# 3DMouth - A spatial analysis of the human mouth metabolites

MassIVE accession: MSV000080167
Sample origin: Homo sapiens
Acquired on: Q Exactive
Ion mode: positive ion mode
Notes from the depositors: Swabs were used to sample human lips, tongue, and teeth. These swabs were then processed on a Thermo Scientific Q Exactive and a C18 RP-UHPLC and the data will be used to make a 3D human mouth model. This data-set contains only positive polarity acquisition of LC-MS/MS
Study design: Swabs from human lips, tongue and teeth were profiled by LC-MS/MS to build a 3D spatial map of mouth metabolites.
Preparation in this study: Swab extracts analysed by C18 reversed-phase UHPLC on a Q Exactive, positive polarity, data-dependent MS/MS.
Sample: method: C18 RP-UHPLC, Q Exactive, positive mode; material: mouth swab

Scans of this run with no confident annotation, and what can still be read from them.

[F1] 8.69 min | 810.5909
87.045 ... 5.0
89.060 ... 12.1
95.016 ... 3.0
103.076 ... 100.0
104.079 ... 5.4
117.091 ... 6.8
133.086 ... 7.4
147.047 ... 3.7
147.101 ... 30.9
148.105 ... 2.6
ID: Fragments with one fitting formula: 89.060 C4H9O2+, 87.045 C4H7O2+.

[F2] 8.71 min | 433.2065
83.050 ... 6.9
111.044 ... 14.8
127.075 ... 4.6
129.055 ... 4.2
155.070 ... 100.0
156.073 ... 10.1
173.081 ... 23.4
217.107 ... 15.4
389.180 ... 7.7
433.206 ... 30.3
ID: Tentatively 1,4,7,14,17,20-hexaoxacyclohexacosane-8,13,21,26-tetrone, O=C1CCCCC(=O)OCCOCCOC(=O)CCCCC(=O)OCCOCCO1 (C20H32O10, [M+H]+). Likely class: Carboxylic acids and derivatives. (p = 0.67).
Candidates for C20H32O10 [M+H]+, with the chance of each: 1,4,7,14,17,20-hexaoxacyclohexacosane-8,13,21,26-tetrone, O=C1CCCCC(=O)OCCOCCOC(=O)CCCCC(=O)OCCOCCO1, p=0.67; something else, p=0.33
Peaks: 433.206: C20H33O10+ precursor; 389.180: C18H29O9+ (C2H4O lost); 217.107: C10H17O5+; 129.055: C6H9O3+; 127.075: C7H11O2+; 111.044: C6H7O2+; 83.050: C5H7O+

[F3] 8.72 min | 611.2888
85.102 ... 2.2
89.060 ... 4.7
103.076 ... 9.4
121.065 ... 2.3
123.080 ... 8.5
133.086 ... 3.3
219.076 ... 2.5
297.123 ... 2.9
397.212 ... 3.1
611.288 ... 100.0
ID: Fragments with one fitting formula: 89.060 C4H9O2+, 85.102 C6H13+. Possible markers: 89.060 (polyethylene glycol unit).

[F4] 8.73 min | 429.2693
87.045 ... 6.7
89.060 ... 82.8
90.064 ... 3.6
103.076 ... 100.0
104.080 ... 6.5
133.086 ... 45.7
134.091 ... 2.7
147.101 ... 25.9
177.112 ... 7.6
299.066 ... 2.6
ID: [M+H]+ of C19H40O10, probably nonaethylene glycol monomethyl ether, COCCOCCOCCOCCOCCOCCOCCOCCOCCO. Likely class: Organooxygen compounds. (p = 0.76).
Candidates for C19H40O10 [M+H]+, with the chance of each: nonaethylene glycol monomethyl ether, COCCOCCOCCOCCOCCOCCOCCOCCOCCO, p=0.76; something else, p=0.24
Peaks: 177.112: C8H17O4+; 147.101: C7H15O3+ (*CCOCCOCCOC); 103.076: C5H11O2+ (*CCOCCOC); 89.060: C4H9O2+; 87.045: C4H7O2+

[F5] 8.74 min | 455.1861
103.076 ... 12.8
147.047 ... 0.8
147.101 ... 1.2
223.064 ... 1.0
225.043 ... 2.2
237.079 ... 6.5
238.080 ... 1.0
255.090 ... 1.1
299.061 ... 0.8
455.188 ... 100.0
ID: Tentatively 1,4,7,14,17,20-hexaoxacyclohexacosane-8,13,21,26-tetrone, O=C1CCCCC(=O)OCCOCCOC(=O)CCCCC(=O)OCCOCCO1 (C20H32O10, [M+Na]+). Likely class: Carboxylic acids and derivatives. This ion alone may not settle the call. (p = 0.58).
Peaks: 455.188: C20H32NaO10+ precursor; 255.090: C12H15O6+; 237.079: C12H13O5+; 225.043: C10H9O6+; 223.064: C11H11O5+; 147.101: C7H15O3+; 103.076: C5H11O2+

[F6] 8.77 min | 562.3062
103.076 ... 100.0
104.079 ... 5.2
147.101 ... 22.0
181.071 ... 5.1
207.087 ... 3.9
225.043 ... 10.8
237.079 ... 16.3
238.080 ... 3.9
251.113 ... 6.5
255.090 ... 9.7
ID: Ranked ion formulas (unconfirmed): C27H48NO9S+ (score 0.11, explains 93%).

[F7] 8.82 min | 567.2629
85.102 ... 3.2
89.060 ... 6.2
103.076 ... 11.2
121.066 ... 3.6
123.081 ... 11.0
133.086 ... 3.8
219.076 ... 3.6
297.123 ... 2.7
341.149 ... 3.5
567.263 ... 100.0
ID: Fragments with one fitting formula: 89.060 C4H9O2+, 85.102 C6H13+. Possible markers: 89.060 (polyethylene glycol unit).

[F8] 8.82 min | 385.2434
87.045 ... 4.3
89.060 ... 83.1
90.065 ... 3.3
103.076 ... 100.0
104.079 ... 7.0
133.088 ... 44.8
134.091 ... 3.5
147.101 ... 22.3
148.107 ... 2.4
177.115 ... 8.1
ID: [M+H]+ of C17H36O9; a weak lead is COCCOCCOCCOCCOCCOCCOCCOCCO or something close to it. Likely class: Organooxygen compounds. (p = 0.51).
Candidates for C17H36O9 [M+H]+, with the chance of each: COCCOCCOCCOCCOCCOCCOCCOCCO, p=0.39; something else, p=0.61
Peaks: 177.115: C8H17O4+; 147.101: C7H15O3+; 103.076: C5H11O2+; 89.060: C4H9O2+; 87.045: C4H7O2+

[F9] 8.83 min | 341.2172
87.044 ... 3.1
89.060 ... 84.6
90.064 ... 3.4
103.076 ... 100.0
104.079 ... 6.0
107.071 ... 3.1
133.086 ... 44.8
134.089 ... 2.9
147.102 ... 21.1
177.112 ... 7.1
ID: [M+H]+ of C15H32O8; a weak lead is COCCOCCOCCOCCOCCOCCOCCO or something close to it. Likely class: Organooxygen compounds. (p = 0.52).
Candidates for C15H32O8 [M+H]+, with the chance of each: COCCOCCOCCOCCOCCOCCOCCO, p=0.41; something else, p=0.59
Peaks: 177.112: C8H17O4+; 147.102: C7H15O3+; 103.076: C5H11O2+; 89.060: C4H9O2+

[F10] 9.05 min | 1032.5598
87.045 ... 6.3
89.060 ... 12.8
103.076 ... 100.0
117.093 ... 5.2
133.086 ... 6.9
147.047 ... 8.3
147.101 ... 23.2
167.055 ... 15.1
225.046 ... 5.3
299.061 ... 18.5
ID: Fragments with one fitting formula: 89.060 C4H9O2+, 87.045 C4H7O2+.

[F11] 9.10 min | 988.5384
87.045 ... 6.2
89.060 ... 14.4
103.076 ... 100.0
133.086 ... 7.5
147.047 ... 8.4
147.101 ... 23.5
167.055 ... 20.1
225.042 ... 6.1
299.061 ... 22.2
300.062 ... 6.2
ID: Fragments with one fitting formula: 89.060 C4H9O2+, 87.045 C4H7O2+.

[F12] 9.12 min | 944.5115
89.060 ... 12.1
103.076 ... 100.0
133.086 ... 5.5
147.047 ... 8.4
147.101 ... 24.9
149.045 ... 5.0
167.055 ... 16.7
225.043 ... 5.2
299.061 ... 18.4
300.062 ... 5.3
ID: Fragments with one fitting formula: 89.060 C4H9O2+.

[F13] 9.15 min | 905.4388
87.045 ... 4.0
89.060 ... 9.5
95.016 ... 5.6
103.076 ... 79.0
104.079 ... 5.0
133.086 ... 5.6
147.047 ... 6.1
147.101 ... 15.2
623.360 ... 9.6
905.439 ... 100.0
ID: Fragments with one fitting formula: 89.060 C4H9O2+, 87.045 C4H7O2+.

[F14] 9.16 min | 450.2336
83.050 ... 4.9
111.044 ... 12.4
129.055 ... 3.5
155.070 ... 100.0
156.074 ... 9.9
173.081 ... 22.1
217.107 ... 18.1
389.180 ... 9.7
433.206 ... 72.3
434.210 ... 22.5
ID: [M+NH4]+ of C20H32O10, probably 1,4,7,14,17,20-hexaoxacyclohexacosane-8,13,21,26-tetrone, O=C1CCCCC(=O)OCCOCCOC(=O)CCCCC(=O)OCCOCCO1. Likely class: Carboxylic acids and derivatives. (p = 0.74).
Candidates for C20H32O10 [M+NH4]+, with the chance of each: 1,4,7,14,17,20-hexaoxacyclohexacosane-8,13,21,26-tetrone, O=C1CCCCC(=O)OCCOCCOC(=O)CCCCC(=O)OCCOCCO1, p=0.74; something else, p=0.26
Peaks: 433.206: C20H33O10+ (NH3 lost); 389.180: C18H29O9+ (C2H7NO lost); 217.107: C10H17O5+; 111.044: C6H7O2+; 83.050: C5H7O+

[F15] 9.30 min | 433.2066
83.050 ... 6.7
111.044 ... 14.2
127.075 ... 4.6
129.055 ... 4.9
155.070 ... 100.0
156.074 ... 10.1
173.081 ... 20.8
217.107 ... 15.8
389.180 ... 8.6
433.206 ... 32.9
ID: Tentatively 1,4,7,14,17,20-hexaoxacyclohexacosane-8,13,21,26-tetrone, O=C1CCCCC(=O)OCCOCCOC(=O)CCCCC(=O)OCCOCCO1 (C20H32O10, [M+H]+). Likely class: Carboxylic acids and derivatives. (p = 0.67).
Candidates for C20H32O10 [M+H]+, with the chance of each: 1,4,7,14,17,20-hexaoxacyclohexacosane-8,13,21,26-tetrone, O=C1CCCCC(=O)OCCOCCOC(=O)CCCCC(=O)OCCOCCO1, p=0.67; something else, p=0.33
Peaks: 433.206: C20H33O10+ precursor; 389.180: C18H29O9+ (C2H4O lost); 217.107: C10H17O5+; 129.055: C6H9O3+; 127.075: C7H11O2+; 111.044: C6H7O2+; 83.050: C5H7O+

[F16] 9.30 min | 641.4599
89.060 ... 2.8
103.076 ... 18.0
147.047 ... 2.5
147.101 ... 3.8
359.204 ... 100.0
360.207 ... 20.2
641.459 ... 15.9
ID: Best ion formula, uncertain: C34H66NaO9+. (p = 0.51).
Peaks: 641.459: C34H66NaO9+ precursor; 359.204: C16H32NaO7+; 103.076: C5H11O2+

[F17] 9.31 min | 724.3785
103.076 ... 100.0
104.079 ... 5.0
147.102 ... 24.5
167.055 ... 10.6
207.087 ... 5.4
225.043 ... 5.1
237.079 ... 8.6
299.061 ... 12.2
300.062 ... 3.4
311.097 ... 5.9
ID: Ranked ion formulas (unconfirmed): C33H58NO16+ (score 0.23, explains 93%).

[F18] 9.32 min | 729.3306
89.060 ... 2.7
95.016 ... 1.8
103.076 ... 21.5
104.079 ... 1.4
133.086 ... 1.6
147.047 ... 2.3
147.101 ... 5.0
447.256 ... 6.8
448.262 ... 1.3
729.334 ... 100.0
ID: Fragments with one fitting formula: 89.060 C4H9O2+.

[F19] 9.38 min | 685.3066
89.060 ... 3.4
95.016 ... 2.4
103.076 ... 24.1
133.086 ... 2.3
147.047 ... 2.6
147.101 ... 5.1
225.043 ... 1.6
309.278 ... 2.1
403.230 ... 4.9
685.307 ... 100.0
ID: Fragments with one fitting formula: 89.060 C4H9O2+.

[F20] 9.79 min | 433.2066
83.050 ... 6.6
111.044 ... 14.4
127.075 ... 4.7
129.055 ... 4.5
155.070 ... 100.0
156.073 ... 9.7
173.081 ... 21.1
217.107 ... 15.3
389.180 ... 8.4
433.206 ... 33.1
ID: Tentatively 1,4,7,14,17,20-hexaoxacyclohexacosane-8,13,21,26-tetrone, O=C1CCCCC(=O)OCCOCCOC(=O)CCCCC(=O)OCCOCCO1 (C20H32O10, [M+H]+). Likely class: Carboxylic acids and derivatives. (p = 0.67).
Candidates for C20H32O10 [M+H]+, with the chance of each: 1,4,7,14,17,20-hexaoxacyclohexacosane-8,13,21,26-tetrone, O=C1CCCCC(=O)OCCOCCOC(=O)CCCCC(=O)OCCOCCO1, p=0.67; something else, p=0.33
Peaks: 433.206: C20H33O10+ precursor; 389.180: C18H29O9+ (C2H4O lost); 217.107: C10H17O5+; 129.055: C6H9O3+; 127.075: C7H11O2+; 111.044: C6H7O2+; 83.050: C5H7O+

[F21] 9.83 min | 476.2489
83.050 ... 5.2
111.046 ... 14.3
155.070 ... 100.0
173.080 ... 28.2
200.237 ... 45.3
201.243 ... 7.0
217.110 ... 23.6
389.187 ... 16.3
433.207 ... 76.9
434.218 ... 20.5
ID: Ranked ion formulas (unconfirmed): C22H38NO10+ (score 0.18, explains 81%); C20H39NNaO10+ (score 0.12, explains 85%).

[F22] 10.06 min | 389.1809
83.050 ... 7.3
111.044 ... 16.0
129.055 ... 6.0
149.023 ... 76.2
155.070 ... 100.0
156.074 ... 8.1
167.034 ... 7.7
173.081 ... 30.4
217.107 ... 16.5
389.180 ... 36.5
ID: Tentatively 1,4,7,14,17-pentaoxacyclotricosane-8,13,18,23-tetrone, O=C1CCCCC(=O)OCCOC(=O)CCCCC(=O)OCCOCCO1 (C18H28O9, [M+H]+). (p = 0.65).
Candidates for C18H28O9 [M+H]+, with the chance of each: 1,4,7,14,17-pentaoxacyclotricosane-8,13,18,23-tetrone, O=C1CCCCC(=O)OCCOC(=O)CCCCC(=O)OCCOCCO1, p=0.65; something else, p=0.35
Peaks: 389.180: C18H29O9+ precursor; 217.107: C10H17O5+; 167.034: C8H7O4+; 149.023: C8H5O3+; 129.055: C6H9O3+; 111.044: C6H7O2+; 83.050: C5H7O+

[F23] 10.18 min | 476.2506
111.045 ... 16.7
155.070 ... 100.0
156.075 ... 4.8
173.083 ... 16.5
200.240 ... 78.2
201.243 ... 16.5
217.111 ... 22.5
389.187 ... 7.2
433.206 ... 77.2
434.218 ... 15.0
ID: Ranked ion formulas (unconfirmed): C22H38NO10+ (score 0.18, explains 81%).

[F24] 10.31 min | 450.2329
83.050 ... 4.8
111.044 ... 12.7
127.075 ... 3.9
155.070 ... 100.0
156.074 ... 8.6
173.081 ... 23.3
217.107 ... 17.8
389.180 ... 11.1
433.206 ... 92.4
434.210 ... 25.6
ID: [M+NH4]+ of C20H32O10, probably 1,4,7,14,17,20-hexaoxacyclohexacosane-8,13,21,26-tetrone, O=C1CCCCC(=O)OCCOCCOC(=O)CCCCC(=O)OCCOCCO1. (p = 0.74).
Candidates for C20H32O10 [M+NH4]+, with the chance of each: 1,4,7,14,17,20-hexaoxacyclohexacosane-8,13,21,26-tetrone, O=C1CCCCC(=O)OCCOCCOC(=O)CCCCC(=O)OCCOCCO1, p=0.74; something else, p=0.26
Peaks: 433.206: C20H33O10+ (NH3 lost); 389.180: C18H29O9+ (C2H7NO lost); 217.107: C10H17O5+; 111.044: C6H7O2+; 83.050: C5H7O+

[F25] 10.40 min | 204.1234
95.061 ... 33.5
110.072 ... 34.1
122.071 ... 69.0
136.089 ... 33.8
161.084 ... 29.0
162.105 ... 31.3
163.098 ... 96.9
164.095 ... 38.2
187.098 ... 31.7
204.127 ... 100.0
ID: Composition C10H14N5+; not identified further. This scan alone may not settle the call. (p = 0.98).
Peaks: 204.127: C10H14N5+ precursor; 187.098: C10H11N4+ (NH3 lost); 164.095: C7H10N5+ (C3H4 lost); 163.098: C8H11N4+ (C2H3N lost); 162.105: C9H12N3+ (CH2N2 lost); 161.084: C8H9N4+ (C2H5N lost); 136.089: C7H10N3+ (C3H4N2 lost); 122.071: C6H8N3+ (C4H6N2 lost); 110.072: C5H8N3+ (C5H6N2 lost); 95.061: C5H7N2+

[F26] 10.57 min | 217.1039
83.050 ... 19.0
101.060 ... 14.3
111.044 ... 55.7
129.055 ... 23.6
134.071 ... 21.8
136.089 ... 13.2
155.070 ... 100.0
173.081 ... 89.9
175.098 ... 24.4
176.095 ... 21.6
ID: Best ion formula, uncertain: C9H14N4NaO+. This scan alone may not settle the call. (p = 0.86).
Peaks: 136.089: C7H10N3+ (C2H4NNaO lost); 83.050: C5H7O+

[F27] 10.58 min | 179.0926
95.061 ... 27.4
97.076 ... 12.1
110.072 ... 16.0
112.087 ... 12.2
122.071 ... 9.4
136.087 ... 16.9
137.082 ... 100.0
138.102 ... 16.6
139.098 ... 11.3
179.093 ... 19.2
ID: C8H11N4O+; most likely C8H10N4O as [M+H]+. No structure assigned. (p = 0.83).
Peaks: 179.093: C8H11N4O+ precursor; 137.082: C6H9N4+ (C2H2O lost); 136.087: C7H10N3+ (HNCO lost); 122.071: C6H8N3+ (C2H3NO lost); 112.087: C5H10N3+ (C3HNO lost); 110.072: C5H8N3+ (C3H3NO lost); 97.076: C5H9N2+ (C3H2N2O lost); 95.061: C5H7N2+ (C3H4N2O lost)

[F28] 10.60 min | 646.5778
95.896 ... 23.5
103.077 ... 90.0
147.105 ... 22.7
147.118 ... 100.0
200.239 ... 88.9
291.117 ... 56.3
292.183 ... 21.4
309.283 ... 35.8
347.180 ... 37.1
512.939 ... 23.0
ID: Best ion formula, uncertain: C41H76NO4+. This scan alone may not settle the call. (p = 0.70).
Peaks: 309.283: C20H37O2+; 200.239: C13H30N+; 147.118: C11H15+; 103.077: C5H11O2+

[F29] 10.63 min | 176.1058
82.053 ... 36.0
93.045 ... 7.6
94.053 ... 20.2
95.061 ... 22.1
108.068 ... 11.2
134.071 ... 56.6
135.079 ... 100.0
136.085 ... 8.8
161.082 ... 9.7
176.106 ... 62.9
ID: Best ion formula, uncertain: C11H14NO+. This scan alone may not settle the call.

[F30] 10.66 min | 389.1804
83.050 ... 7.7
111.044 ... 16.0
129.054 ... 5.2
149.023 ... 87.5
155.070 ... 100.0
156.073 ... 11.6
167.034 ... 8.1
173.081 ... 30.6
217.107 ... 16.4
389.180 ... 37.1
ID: Tentatively 1,4,7,14,17-pentaoxacyclotricosane-8,13,18,23-tetrone, O=C1CCCCC(=O)OCCOC(=O)CCCCC(=O)OCCOCCO1 (C18H28O9, [M+H]+). (p = 0.65).
Candidates for C18H28O9 [M+H]+, with the chance of each: 1,4,7,14,17-pentaoxacyclotricosane-8,13,18,23-tetrone, O=C1CCCCC(=O)OCCOC(=O)CCCCC(=O)OCCOCCO1, p=0.65; something else, p=0.35
Peaks: 389.180: C18H29O9+ precursor; 217.107: C10H17O5+; 167.034: C8H7O4+; 149.023: C8H5O3+; 129.054: C6H9O3+; 111.044: C6H7O2+; 83.050: C5H7O+

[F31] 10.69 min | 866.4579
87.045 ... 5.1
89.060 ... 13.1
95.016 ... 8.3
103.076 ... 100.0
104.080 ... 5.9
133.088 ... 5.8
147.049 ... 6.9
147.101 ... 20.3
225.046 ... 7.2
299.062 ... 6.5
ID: Fragments with one fitting formula: 89.060 C4H9O2+, 87.045 C4H7O2+.

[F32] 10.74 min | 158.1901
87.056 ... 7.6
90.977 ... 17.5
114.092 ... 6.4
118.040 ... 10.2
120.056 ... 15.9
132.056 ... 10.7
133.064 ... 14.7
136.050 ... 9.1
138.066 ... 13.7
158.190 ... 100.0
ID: Reads as inorganic or metal-containing ion. This scan alone may not settle the call. (p = 0.74)

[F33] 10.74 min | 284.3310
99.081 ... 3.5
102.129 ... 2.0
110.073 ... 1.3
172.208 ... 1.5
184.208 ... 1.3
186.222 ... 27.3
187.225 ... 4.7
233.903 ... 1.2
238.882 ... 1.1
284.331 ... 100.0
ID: Best ion formula, uncertain: C19H42N+. This scan alone may not settle the call. (p = 0.81).
Peaks: 284.331: C19H42N+ precursor; 186.222: C12H28N+ (C7H14 lost); 184.208: C12H26N+; 172.208: C11H26N+; 102.129: C6H16N+

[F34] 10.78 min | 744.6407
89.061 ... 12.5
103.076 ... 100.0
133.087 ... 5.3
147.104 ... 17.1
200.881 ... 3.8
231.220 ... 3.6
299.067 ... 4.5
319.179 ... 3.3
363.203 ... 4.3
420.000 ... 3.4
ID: Ranked ion formulas (unconfirmed): C43H86NO8+ (score 0.22, explains 74%). Fragments with one fitting formula: 89.061 C4H9O2+.
